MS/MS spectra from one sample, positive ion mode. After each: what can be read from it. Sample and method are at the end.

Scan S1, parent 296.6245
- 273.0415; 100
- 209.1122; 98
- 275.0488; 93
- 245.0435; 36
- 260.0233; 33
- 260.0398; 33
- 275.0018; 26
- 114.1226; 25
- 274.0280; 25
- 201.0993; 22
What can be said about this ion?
No formula scored well. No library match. tR 16 s.

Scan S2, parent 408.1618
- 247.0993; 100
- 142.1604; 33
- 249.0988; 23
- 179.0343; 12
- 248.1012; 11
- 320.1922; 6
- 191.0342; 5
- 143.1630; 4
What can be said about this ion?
Best ion formula, uncertain: C20H26NO8+. This ion alone may not settle the call. Estimated probability 0.52. tR 154 s.
Peak assignments: 179.0343 C9H7O4+; 191.0342 C10H7O4+

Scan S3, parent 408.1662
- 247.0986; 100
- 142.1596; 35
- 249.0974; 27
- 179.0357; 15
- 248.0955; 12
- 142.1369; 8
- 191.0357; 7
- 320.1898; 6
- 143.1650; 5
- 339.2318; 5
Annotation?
Best ion formula, uncertain: C20H26NO8+. This ion alone may not settle the call. Estimated probability 0.67. tR 155 s.
Peak assignments: 142.1596 C9H20N+; 249.0974 C10H17O7+

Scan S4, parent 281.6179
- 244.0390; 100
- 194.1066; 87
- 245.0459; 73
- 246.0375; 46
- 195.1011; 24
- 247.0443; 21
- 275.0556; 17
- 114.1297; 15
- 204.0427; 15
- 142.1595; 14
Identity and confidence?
No formula scored well. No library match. tR 166 s.

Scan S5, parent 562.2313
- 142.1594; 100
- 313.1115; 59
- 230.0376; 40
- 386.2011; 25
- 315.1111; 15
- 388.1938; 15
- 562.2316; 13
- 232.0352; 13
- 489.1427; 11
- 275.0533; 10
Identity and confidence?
Neutral losses: C6H8O6 to 386.2011. Low-mass fragments fit 142.1594 C9H20N+. No formula scored well. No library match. tR 167 s.

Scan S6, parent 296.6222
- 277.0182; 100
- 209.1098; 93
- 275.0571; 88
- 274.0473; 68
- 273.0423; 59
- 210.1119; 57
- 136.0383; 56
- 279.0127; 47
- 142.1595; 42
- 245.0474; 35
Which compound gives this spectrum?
No formula scored well. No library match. tR 168 s.

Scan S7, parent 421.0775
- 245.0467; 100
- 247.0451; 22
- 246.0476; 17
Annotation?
Neutral losses: C6H8O6 to 245.0467. Candidate ion formulas, none certain: C18H18N2O8P+ (score 0.17, explains 100%). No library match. tR 168 s.

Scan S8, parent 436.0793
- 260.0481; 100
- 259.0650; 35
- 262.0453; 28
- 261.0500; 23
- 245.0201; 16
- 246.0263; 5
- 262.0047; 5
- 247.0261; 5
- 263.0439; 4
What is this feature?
Neutral losses: C6H8O6 to 260.0481. Candidate ion formulas, none certain: C18H18N3O8S+ (score 0.29, explains 90%). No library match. tR 175 s.

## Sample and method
Source given for the study: animalia
Mass spectrometer: maXis
Preparation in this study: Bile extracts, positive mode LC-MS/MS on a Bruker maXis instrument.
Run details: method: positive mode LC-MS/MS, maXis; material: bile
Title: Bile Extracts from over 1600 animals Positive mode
